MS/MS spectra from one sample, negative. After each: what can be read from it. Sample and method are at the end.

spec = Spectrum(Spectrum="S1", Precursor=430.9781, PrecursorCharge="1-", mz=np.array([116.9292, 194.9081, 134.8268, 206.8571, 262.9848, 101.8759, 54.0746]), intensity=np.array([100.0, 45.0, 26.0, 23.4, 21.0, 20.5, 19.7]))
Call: Reads as inorganic or metal-containing ion. Confidence 0.65. RT = 4.6 min CE 30.

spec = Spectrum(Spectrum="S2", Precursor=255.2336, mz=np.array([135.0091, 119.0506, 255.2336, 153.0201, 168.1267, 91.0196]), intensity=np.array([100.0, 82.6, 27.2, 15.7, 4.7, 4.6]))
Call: Tentative composition C16H31O2-. A better scan would help confirm this. The spectrum may be mixed. RT = 4.6 min CE 30.

spec = Spectrum(Spectrum="S3", Precursor=111.0203, mz=np.array([111.0207, 41.9987, 67.0102]), intensity=np.array([100.0, 51.8, 14.0]), assignment=["C4H3N2O2- precursor", "CNO- (C3H3NO lost)", ""])
Call: Ion formula C4H3N2O2-; adduct and structure open. A better scan would help confirm this. Confidence 0.98. RT = 4.6 min CE 30.
Possible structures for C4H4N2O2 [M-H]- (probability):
  Uracil, O=c1cc[nH]c(=O)[nH]1: 14%
  something else: 86%

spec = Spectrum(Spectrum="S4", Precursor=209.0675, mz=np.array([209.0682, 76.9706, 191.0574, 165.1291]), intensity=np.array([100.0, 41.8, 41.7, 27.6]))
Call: Tentative composition C7H13O7-. A better scan would help confirm this. The spectrum may be mixed. RT = 4.6 min CE 30.

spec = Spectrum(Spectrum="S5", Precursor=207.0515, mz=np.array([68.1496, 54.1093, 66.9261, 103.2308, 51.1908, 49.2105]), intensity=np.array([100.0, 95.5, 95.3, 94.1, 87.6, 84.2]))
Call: Ion formula C7H11O7-; adduct and structure open. A better scan would help confirm this. Some main peaks are unassigned, so the spectrum may be mixed. RT = 4.6 min CE 30.

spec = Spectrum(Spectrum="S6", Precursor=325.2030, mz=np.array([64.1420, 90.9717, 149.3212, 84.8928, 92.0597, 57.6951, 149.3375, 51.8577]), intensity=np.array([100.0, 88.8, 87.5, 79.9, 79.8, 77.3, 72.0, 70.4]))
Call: Tentative composition C18H29O5-. Some main peaks are unassigned, so the spectrum may be mixed. RT = 4.7 min CE 30.

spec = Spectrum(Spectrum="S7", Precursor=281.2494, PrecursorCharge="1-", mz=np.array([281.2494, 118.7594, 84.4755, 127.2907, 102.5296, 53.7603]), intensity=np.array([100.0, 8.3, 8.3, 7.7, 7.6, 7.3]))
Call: Tentative composition C18H33O2-. A better scan would help confirm this. RT = 4.7 min CE 30.

spec = Spectrum(Spectrum="S8", Precursor=169.0147, mz=np.array([169.0149, 125.0246, 63.4911, 52.2232, 113.9194]), intensity=np.array([100.0, 97.8, 19.1, 16.5, 16.2]), assignment=["C7H5O5- precursor", "C6H5O3- (CO2 lost)", "", "", ""])
Call: Likely formula C7H6O5 ([M-H]-, ion C7H5O5-). A better scan would help confirm this. Confidence 0.88. RT = 4.7 min CE 30.
Possible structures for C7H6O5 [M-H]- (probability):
  Phloroglucinol carboxylic acid, O=C(O)c1c(O)cc(O)cc1O: 30%
  Gallic acid, O=C(O)c1cc(O)c(O)c(O)c1: 11%
  something else: 59%

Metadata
Acquired on: Thermo Orbitrap Exploris 120
Run details: method: negative ion mode; material: sterilized milk culture; strain: isolate CR2; group: thermophile; treatment: thermophilic isolate inoculated, 55 C for 48 hours; chromatography: Reversed phase; ACQUITY UPLC HSS T3 (150 x 2.1mm,1.8um)
Data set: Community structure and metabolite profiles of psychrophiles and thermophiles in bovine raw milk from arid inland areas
